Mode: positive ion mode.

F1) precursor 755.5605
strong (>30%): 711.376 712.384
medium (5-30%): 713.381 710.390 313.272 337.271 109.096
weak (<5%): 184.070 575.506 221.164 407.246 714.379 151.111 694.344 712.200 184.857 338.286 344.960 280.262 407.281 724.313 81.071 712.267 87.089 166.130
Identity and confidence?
Ion formula probably C46H76NO7+. The selected precursor is its M+1 isotope peak. Observed at 10.7 min.

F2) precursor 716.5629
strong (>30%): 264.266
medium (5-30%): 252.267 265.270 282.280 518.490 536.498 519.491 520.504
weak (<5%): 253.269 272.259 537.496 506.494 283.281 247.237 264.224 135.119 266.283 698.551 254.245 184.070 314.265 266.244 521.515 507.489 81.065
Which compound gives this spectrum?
Probably HexCer 34:1;O3, C40H77NO9, as [M+H]+. Estimated probability 0.72. Observed at 10.3 min.
Fragment ions: 536.498 = C34H66NO3+; 520.504 = C34H66NO2+; 519.491 = C38H63+; 518.490 = C34H64NO2+; 282.280 = C18H36NO+; 272.259 = C16H34NO2+; 264.266 = C18H34N+; 252.267 = C17H34N+

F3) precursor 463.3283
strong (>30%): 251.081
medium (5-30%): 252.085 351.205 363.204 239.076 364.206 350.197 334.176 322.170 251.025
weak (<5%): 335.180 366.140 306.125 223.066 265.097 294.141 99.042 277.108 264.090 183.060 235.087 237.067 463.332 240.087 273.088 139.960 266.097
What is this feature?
Tentatively 1,4-bis(octylamino)anthracene-9,10-dione, CCCCCCCCNc1ccc(NCCCCCCCC)c2c1C(=O)c1ccccc1C2=O or a related isomer (C30H42N2O2, [M+H]+). Class: Anthracenes. Estimated probability 0.52. Observed at 10.7 min.
Fragment ions: 463.332 = C30H43N2O2+ (precursor); 363.204 = C23H27N2O2+; 351.205 = C22H27N2O2+; 334.176 = C22H24NO2+; 251.081 = C15H11N2O2+
Structure candidates for C30H42N2O2 [M+H]+, most likely first: 0.30 1,4-bis(2-ethylhexylamino)anthracene-9,10-dione, CCCCC(CC)CNc1ccc(NCC(CC)CCCC)c2c1C(=O)c1ccccc1C2=O; 0.15 1,4-bis(octylamino)anthracene-9,10-dione, CCCCCCCCNc1ccc(NCCCCCCCC)c2c1C(=O)c1ccccc1C2=O; 0.55 none of these

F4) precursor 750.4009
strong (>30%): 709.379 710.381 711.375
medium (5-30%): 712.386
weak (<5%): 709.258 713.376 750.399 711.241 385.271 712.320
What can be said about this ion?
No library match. Formula candidates: C39H60NO13+ (88% of fragment height). Observed at 10.5 min.

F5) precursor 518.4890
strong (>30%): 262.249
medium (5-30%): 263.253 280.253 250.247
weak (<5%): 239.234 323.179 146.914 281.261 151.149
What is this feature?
The ion is C34H64NO2+. This scan alone may not settle the call. Some main peaks are unassigned, so the spectrum may be mixed. Observed at 11.0 min.

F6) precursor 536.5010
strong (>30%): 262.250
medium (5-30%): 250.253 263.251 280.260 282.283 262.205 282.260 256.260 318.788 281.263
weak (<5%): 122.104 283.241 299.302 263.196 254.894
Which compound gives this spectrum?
Tentatively the lipid Cer 34:2;O2 (C34H65NO3, [M+H]+). Estimated probability 0.53. Observed at 11.0 min.
Fragment ions: 280.260 = C18H34NO+; 262.250 = C18H32N+; 256.260 = C16H34NO+; 250.253 = C17H32N+

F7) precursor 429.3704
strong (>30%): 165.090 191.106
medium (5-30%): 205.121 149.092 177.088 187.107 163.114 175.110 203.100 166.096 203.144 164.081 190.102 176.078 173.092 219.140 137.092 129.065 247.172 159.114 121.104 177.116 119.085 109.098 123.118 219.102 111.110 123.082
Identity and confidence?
The ion is C29H49O2+. This scan alone may not settle the call. Estimated probability 0.97. Observed at 11.1 min.
Fragment ions: 205.121 = C13H17O2+; 191.106 = C12H15O2+; 175.110 = C12H15O+; 165.090 = C10H13O2+; 119.085 = C9H11+

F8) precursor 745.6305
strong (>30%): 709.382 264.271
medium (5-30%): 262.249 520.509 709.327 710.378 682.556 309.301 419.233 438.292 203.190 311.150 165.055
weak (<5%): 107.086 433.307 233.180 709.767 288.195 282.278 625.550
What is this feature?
Ion formula probably C42H85N2O8+. This scan alone may not settle the call. Some main peaks are unassigned, so the spectrum may be mixed. Observed at 10.6 min.

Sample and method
Organism: Mus musculus
Acquired on: maXis
This injection: health: healthy; method: C18 reverse phase, ESI positive, maXis Impact HD; extract: methanol-water (7:3); material: stomach; treatment: gavage of phenylalanocholic, leucocholic and tyrosocholic acid mix; background: antibiotic treated (ampicillin, vancomycin, neomycin, metronidazole)
Data set: Antibiotic Mice All Tissue
